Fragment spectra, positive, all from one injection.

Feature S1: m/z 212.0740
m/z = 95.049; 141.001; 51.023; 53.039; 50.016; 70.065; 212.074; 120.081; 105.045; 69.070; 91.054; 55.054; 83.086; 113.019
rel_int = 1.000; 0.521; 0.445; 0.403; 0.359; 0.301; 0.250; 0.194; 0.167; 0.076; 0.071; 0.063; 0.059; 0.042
Tentative composition C10H14NO2S+. Retention 13.8 min.
Ranked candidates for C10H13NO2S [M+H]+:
- 0.44 1-(benzenesulfonyl)pyrrolidine, O=S(=O)(c1ccccc1)N1CCCC1
- 0.56 none of these
Peaks:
- 212.074 C10H14NO2S+ (precursor)
- 141.001 C6H5O2S+
- 120.081 C8H10N+
- 95.049 C6H7O+
- 91.054 C7H7+
- 83.086 C6H11+
- 70.065 C4H8N+
- 69.070 C5H9+
- 55.054 C4H7+
- 53.039 C4H5+
- 51.023 C4H3+
- 50.016 C4H2+•

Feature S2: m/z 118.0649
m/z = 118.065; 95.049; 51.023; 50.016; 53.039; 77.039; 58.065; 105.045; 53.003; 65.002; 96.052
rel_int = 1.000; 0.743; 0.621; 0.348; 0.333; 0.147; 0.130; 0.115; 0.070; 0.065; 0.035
Ion formula C8H8N+; adduct and structure open. Retention 13.9 min.
Peaks:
- 118.065 C8H8N+ (precursor)
- 77.039 C6H5+
- 53.039 C4H5+
- 51.023 C4H3+
- 50.016 C4H2+•

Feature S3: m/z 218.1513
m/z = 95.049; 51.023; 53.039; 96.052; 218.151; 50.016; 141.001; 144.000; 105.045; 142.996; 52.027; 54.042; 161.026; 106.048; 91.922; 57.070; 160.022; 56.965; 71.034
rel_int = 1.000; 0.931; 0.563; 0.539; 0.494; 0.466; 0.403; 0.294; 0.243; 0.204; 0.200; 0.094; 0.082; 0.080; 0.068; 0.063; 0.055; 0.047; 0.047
Ion C12H21NNaO+, likely [M+Na]+ of C12H21NO; structure open. Another ion of the same compound would help confirm this. Retention 13.8 min.
Peaks:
- 218.151 C12H21NNaO+ (precursor)
- 95.049 C6H7O+
- 57.070 C4H9+
- 53.039 C4H5+
- 51.023 C4H3+
- 50.016 C4H2+•

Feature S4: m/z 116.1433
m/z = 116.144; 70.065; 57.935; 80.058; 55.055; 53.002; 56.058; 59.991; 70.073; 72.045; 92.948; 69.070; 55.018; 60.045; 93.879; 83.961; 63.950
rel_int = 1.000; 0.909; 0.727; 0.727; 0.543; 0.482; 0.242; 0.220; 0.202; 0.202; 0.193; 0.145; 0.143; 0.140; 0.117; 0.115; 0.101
Unknown. Retention 13.8 min.

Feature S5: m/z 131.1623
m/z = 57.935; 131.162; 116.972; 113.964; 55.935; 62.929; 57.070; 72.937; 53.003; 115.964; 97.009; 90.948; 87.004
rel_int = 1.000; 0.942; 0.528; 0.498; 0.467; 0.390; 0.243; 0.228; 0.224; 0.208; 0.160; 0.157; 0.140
Likely inorganic or metal-containing ion. Retention 13.8 min.

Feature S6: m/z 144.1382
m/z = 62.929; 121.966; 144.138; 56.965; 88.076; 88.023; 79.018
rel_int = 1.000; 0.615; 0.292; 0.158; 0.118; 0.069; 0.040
Ion formula C8H18NO+; adduct and structure open. A better scan would help confirm this. Some main peaks are unassigned, so the spectrum may be mixed. Retention 13.8 min.

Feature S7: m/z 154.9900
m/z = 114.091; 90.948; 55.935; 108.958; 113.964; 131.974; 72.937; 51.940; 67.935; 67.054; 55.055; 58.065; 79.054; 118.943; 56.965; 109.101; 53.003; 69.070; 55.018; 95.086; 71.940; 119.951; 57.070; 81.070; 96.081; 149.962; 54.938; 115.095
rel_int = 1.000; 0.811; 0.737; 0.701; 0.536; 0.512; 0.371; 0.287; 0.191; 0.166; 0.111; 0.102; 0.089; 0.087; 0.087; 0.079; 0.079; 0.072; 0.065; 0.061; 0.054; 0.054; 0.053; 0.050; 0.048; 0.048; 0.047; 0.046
Likely inorganic or metal-containing ion. Retention 13.9 min.

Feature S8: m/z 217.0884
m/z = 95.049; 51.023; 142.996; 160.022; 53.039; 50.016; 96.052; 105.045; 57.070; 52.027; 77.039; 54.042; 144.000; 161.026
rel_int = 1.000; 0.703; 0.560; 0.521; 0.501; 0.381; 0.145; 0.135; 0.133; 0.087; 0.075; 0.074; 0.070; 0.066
Low-mass fragments fit 95.049 C6H7O+, 57.070 C4H9+, 53.039 C4H5+, 51.023 C4H3+. Retention 13.8 min.

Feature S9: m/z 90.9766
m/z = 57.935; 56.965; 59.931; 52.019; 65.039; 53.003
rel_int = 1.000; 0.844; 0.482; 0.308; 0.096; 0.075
Likely inorganic or metal-containing ion. Retention 13.8 min.

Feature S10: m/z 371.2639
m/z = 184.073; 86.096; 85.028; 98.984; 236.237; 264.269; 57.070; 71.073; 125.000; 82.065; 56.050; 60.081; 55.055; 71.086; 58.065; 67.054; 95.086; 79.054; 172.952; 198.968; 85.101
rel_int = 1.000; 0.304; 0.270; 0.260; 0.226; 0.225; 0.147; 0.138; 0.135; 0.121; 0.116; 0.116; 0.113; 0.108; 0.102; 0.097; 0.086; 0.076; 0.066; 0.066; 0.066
Low-mass fragments fit 95.086 C7H11+, 86.096 C5H12N+, 85.101 C6H13+, 85.028 C4H5O2+, 82.065 C5H8N+, 79.054 C6H7+, 71.086 C5H11+, 67.054 C5H7+, 60.081 C3H10N+, 58.065 C3H8N+, 57.070 C4H9+, 56.050 C3H6N+, 55.055 C4H7+. Commonly read as 85.028 (the acylcarnitine marker), though other structures fit. Retention 13.8 min.

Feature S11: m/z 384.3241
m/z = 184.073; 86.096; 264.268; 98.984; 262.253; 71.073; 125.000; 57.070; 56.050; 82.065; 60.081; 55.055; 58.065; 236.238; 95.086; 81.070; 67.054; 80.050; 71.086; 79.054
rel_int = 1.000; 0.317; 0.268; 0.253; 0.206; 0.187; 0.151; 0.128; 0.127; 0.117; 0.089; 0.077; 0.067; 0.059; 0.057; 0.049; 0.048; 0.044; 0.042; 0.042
Low-mass fragments fit 95.086 C7H11+, 86.096 C5H12N+, 82.065 C5H8N+, 60.081 C3H10N+, 58.065 C3H8N+, 57.070 C4H9+, 56.050 C3H6N+, 55.055 C4H7+. Retention 13.8 min.

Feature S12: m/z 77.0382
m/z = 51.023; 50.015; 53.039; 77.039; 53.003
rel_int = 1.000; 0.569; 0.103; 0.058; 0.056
Tentative composition C6H5+. Retention 13.8 min.
Peaks:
- 77.039 C6H5+ (precursor)
- 51.023 C4H3+
- 50.015 C4H2+•

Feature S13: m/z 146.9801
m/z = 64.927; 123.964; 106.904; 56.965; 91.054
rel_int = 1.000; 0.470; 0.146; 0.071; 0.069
Likely inorganic or metal-containing ion. Retention 13.8 min.

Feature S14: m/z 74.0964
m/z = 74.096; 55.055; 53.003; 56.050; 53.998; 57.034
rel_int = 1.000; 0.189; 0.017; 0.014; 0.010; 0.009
Tentative composition C4H12N+. Retention 13.9 min.

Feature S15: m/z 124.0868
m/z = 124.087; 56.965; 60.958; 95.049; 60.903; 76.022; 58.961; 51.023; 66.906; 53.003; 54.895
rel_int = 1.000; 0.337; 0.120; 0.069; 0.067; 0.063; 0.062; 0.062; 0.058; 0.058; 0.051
Tentative composition C6H10N3+. Retention 13.8 min.

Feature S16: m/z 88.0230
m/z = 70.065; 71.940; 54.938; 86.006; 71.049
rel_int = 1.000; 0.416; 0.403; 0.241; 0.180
No annotation. Retention 13.8 min.

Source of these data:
Sample origin: Homo sapiens
Instrument: Q Exactive
Material: plasma
Clinical group: first episode psychosis
Project: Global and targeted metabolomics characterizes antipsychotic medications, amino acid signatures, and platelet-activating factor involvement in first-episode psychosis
